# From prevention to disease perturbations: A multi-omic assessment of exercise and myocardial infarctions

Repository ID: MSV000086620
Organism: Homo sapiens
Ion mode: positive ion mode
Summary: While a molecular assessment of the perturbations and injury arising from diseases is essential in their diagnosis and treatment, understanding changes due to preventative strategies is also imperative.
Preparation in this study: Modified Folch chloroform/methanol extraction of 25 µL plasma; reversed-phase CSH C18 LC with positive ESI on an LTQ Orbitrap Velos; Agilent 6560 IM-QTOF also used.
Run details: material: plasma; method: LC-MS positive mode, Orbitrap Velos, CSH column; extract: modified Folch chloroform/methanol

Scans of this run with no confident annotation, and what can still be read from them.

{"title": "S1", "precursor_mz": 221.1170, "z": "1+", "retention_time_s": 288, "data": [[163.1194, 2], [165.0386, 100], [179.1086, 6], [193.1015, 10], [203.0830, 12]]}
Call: The ion is C13H17O3+. This scan alone may not settle the call. Much of the strong signal is not assigned to this ion.

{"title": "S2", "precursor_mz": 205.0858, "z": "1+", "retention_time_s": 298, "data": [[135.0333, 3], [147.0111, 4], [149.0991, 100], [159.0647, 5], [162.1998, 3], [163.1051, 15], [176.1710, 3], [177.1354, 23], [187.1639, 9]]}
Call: Tentative composition C12H13O3+. This scan alone may not settle the call. Much of the strong signal is not assigned to this ion.

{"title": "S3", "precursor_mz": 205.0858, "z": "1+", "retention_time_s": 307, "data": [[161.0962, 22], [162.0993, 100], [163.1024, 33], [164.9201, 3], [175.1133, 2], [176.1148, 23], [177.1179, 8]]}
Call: Tentative composition C12H13O3+. This scan alone may not settle the call.

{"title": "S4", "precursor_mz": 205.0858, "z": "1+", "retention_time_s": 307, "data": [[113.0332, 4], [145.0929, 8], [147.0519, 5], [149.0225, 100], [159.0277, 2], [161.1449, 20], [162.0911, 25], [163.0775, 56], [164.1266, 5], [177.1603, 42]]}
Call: Tentative composition C12H13O3+. This scan alone may not settle the call. Much of the strong signal is not assigned to this ion.

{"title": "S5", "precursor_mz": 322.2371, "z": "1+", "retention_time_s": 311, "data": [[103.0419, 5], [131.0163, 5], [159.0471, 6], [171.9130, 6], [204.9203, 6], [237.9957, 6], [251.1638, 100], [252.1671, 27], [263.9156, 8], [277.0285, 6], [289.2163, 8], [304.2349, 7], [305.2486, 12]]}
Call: The ion is C19H32NO3+. This scan alone may not settle the call.
Assigned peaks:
251.1638 = C15H23O3+

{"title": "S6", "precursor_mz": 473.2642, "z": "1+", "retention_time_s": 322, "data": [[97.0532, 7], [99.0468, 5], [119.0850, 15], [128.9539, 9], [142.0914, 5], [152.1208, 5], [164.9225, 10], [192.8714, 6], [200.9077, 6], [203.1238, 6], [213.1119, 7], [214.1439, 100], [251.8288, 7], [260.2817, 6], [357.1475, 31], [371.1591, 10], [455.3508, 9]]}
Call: Tentative composition C26H37N2O6+. This scan alone may not settle the call.
Assigned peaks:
119.0850 = C9H11+
213.1119 = C11H17O4+
214.1439 = C11H20NO3+
371.1591 = C20H23N2O5+

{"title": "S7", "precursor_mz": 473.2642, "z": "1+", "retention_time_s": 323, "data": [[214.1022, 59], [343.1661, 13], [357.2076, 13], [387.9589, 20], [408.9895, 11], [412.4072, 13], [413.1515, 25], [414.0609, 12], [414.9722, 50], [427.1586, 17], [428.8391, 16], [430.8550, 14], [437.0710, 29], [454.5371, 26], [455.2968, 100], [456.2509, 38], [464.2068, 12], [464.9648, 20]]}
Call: Tentative composition C26H37N2O6+. This scan alone may not settle the call. Much of the strong signal is not assigned to this ion.

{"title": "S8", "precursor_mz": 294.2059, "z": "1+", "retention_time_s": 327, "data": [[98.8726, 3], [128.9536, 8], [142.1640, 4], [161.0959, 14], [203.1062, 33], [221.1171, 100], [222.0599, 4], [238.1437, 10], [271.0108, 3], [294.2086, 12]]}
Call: Tentative composition C17H28NO3+.
Assigned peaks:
161.0959 = C11H13O+
221.1171 = C13H17O3+
238.1437 = C13H20NO3+
294.2086 = C17H28NO3+ (precursor)

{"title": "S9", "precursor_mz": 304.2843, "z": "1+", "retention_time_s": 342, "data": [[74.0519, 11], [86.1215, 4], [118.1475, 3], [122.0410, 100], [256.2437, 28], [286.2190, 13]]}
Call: Tentative composition C17H38NO3+. This scan alone may not settle the call. Much of the strong signal is not assigned to this ion.

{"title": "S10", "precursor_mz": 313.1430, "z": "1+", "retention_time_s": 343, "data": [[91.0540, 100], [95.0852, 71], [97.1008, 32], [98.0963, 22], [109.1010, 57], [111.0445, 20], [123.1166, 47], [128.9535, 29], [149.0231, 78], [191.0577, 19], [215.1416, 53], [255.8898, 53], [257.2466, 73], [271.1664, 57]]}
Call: [M+H]+ of C19H20O4; a weak lead is Benzyl butyl phthalate, CCCCOC(=O)c1ccccc1C(=O)OCc1ccccc1 or something close to it. Class: Benzene and substituted derivatives.
Assigned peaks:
91.0540 = C7H7+
95.0852 = C7H11+
97.1008 = C7H13+
109.1010 = C8H13+
111.0445 = C6H7O2+
123.1166 = C9H15+
149.0231 = C8H5O3+
Ranked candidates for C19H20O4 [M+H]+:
Benzyl butyl phthalate, CCCCOC(=O)c1ccccc1C(=O)OCc1ccccc1: 51%
not listed: 49%

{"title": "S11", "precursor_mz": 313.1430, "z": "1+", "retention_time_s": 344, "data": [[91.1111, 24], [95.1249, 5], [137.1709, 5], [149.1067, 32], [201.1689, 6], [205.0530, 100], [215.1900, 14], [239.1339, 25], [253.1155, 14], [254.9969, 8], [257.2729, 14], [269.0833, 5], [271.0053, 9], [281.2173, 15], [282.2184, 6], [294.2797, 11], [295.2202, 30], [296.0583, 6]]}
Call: Tentative composition C19H21O4+. This scan alone may not settle the call. Much of the strong signal is not assigned to this ion.

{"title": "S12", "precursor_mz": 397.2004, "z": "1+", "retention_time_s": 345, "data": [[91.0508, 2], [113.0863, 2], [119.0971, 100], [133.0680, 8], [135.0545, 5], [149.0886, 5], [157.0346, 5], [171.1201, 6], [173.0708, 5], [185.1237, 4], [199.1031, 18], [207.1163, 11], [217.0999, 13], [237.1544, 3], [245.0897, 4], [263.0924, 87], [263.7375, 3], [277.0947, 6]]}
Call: The ion is C24H29O5+. This scan alone may not settle the call. Much of the strong signal is not assigned to this ion.

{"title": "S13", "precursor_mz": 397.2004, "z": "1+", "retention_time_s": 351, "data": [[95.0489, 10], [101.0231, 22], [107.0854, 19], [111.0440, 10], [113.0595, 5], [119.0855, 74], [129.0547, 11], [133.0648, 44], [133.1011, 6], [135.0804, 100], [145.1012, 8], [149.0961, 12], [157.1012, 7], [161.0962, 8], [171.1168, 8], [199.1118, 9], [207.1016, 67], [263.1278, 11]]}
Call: Tentative composition C24H29O5+.
Assigned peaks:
95.0489 = C6H7O+
101.0231 = C4H5O3+
107.0854 = C8H11+
111.0440 = C6H7O2+
113.0595 = C6H9O2+
119.0855 = C9H11+
129.0547 = C6H9O3+
133.0648 = C9H9O+
133.1011 = C10H13+
135.0804 = C9H11O+
145.1012 = C11H13+
149.0961 = C10H13O+
157.1012 = C12H13+
161.0962 = C11H13O+
171.1168 = C13H15+
199.1118 = C14H15O+
207.1016 = C12H15O3+
263.1278 = C15H19O4+
Ranked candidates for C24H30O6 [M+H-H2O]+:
Dimethyldibenzylidene sorbitol, Cc1ccc(C2OC3COC(c4ccc(C)c(C)c4)OC3C(C(O)CO)O2)cc1C: 10%
Cc1cc(C)cc(C2OC3COC(c4cc(C)cc(C)c4)OC3C(C(O)CO)O2)c1: 3%
not listed: 87%

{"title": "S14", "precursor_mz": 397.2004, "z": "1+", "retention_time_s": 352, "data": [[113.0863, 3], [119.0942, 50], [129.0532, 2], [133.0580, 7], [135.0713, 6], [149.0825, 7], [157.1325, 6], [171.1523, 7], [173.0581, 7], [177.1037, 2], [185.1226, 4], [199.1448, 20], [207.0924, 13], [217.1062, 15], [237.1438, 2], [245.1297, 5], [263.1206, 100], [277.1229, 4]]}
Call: The ion is C24H29O5+. This scan alone may not settle the call. Much of the strong signal is not assigned to this ion.

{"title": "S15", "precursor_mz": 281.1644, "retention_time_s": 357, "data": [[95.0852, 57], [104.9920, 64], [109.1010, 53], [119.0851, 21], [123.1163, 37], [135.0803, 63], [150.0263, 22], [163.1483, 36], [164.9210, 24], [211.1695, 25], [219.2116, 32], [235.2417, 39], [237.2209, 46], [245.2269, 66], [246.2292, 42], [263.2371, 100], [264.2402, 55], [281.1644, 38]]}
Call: Small ions: 163.1483 C12H19+, 135.0803 C9H11O+, 123.1163 C9H15+, 119.0851 C9H11+, 109.1010 C8H13+, 95.0852 C7H11+.

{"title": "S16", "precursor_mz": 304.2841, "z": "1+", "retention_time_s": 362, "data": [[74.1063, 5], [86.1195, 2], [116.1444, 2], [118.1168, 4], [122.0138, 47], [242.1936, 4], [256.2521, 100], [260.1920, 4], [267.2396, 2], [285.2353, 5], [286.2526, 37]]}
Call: Tentative composition C17H38NO3+. This scan alone may not settle the call.

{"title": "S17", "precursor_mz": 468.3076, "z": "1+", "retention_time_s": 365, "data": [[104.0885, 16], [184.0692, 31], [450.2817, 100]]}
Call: The ion is C22H47NO7P+. Much of the strong signal is not assigned to this ion.

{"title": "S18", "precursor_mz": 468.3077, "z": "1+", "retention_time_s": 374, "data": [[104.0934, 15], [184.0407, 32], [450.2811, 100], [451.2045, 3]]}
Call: The ion is C22H47NO7P+. This scan alone may not settle the call. Much of the strong signal is not assigned to this ion.

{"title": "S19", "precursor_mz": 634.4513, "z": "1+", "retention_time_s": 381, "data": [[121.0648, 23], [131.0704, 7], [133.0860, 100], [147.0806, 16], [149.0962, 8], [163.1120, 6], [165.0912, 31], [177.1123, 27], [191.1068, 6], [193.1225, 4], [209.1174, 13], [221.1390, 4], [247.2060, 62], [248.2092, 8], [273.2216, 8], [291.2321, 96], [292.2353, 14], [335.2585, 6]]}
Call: [M+NH4]+ of C33H60O10; best candidate, uncertain: Nonoxynol-9, CCCCCCCCCc1ccc(OCCOCCOCCOCCOCCOCCOCCOCCOCCO)cc1. Class: Phenol ethers.
Assigned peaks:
121.0648 = C8H9O+
131.0704 = C6H11O3+
133.0860 = C6H13O3+
147.0806 = C10H11O+
149.0962 = C10H13O+
163.1120 = C11H15O+
165.0912 = C10H13O2+
177.1123 = C8H17O4+
191.1068 = C12H15O2+
193.1225 = C12H17O2+
209.1174 = C12H17O3+
221.1390 = C10H21O5+
247.2060 = C17H27O+
273.2216 = C19H29O+
291.2321 = C19H31O2+
335.2585 = C21H35O3+
Ranked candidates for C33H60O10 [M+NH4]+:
Nonoxynol-9, CCCCCCCCCc1ccc(OCCOCCOCCOCCOCCOCCOCCOCCOCCO)cc1: 53%
CCC(C)CCC(CC)c1ccc(OCCOCCOCCOCCOCCOCCOCCOCCOCCO)cc1: 7%
CCC(C)CC(C)(CC)c1ccc(OCCOCCOCCOCCOCCOCCOCCOCCOCCO)cc1: 6%
CCCCCCC(C)(C)c1ccc(OCCOCCOCCOCCOCCOCCOCCOCCOCCO)cc1: 5%
not listed: 29%

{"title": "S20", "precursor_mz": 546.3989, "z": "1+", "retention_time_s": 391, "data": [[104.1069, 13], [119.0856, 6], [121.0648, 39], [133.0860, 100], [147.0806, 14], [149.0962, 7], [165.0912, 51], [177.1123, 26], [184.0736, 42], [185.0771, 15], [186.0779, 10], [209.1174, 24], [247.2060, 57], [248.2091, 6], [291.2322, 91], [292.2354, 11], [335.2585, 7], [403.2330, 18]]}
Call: Small ions: 165.0912 C10H13O2+, 149.0962 C10H13O+, 133.0860 C6H13O3+, 121.0648 C8H9O+, 119.0856 C9H11+, 104.1069 C5H14NO+.

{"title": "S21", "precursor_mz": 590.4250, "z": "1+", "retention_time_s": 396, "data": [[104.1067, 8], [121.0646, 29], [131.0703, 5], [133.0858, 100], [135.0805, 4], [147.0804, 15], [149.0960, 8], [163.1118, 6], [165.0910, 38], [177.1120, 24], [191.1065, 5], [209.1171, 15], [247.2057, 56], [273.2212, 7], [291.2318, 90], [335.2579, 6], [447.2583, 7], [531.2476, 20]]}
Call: [M+NH4]+ of C31H56O9; a weak lead is CCCCCCCCCc1ccc(OCCOCCOCCOCCOCCOCCOCCOCCO)cc1 or something close to it. Class: Phenol ethers.
Assigned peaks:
121.0646 = C8H9O+
131.0703 = C6H11O3+
147.0804 = C10H11O+
149.0960 = C10H13O+
163.1118 = C11H15O+
165.0910 = C10H13O2+
191.1065 = C12H15O2+
209.1171 = C12H17O3+
247.2057 = C17H27O+
273.2212 = C19H29O+
291.2318 = C19H31O2+
447.2583 = C22H39O9+
Ranked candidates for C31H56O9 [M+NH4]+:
CCCCCCCCCc1ccc(OCCOCCOCCOCCOCCOCCOCCOCCO)cc1: 40%
CCCCCCC(C)(C)c1ccc(OCCOCCOCCOCCOCCOCCOCCOCCO)cc1: 8%
CCCCC(CCCC)c1ccc(OCCOCCOCCOCCOCCOCCOCCOCCO)cc1: 4%
CCC(C)CCC(CC)c1ccc(OCCOCCOCCOCCOCCOCCOCCOCCO)cc1: 4%
not listed: 44%

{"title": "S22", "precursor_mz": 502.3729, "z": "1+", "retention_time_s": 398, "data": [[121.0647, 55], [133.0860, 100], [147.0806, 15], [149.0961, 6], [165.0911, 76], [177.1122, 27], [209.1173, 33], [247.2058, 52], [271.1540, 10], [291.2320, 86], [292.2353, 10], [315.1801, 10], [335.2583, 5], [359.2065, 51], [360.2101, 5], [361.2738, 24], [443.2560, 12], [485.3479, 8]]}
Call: [M+NH4]+ of C27H48O7; a weak lead is CCCCCCCCCc1ccc(OCCOCCOCCOCCOCCOCCO)cc1 or something close to it. Class: Benzene and substituted derivatives.
Assigned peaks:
121.0647 = C8H9O+
147.0806 = C10H11O+
149.0961 = C10H13O+
165.0911 = C10H13O2+
209.1173 = C12H17O3+
247.2058 = C17H27O+
271.1540 = C14H23O5+
315.1801 = C16H27O6+
359.2065 = C18H31O7+
485.3479 = C27H49O7+
Ranked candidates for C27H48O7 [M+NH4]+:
CCCCCCCCCc1ccc(OCCOCCOCCOCCOCCOCCO)cc1: 37%
CCCCCCC(C)(C)c1ccc(OCCOCCOCCOCCOCCOCCO)cc1: 29%
CCC(C)CCC(CC)c1ccc(OCCOCCOCCOCCOCCOCCO)cc1: 4%
not listed: 30%

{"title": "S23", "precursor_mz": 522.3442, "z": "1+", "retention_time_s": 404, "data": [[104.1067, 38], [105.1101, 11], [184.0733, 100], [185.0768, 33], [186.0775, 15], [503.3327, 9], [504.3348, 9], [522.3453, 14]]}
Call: Tentative composition C26H51NO7P+. The selected precursor is its M+2 isotope peak.

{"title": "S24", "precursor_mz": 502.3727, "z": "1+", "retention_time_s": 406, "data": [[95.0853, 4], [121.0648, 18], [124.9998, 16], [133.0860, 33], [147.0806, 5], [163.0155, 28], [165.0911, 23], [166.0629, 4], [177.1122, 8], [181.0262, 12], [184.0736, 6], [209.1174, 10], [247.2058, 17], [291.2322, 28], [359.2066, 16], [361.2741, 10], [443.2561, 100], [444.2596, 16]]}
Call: Tentative composition C27H52NO7+.

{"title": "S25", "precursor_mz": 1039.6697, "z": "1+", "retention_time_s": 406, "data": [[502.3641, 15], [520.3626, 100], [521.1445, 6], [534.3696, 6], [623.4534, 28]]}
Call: Tentative composition C52H101N2O14P2+. This scan alone may not settle the call. Much of the strong signal is not assigned to this ion.
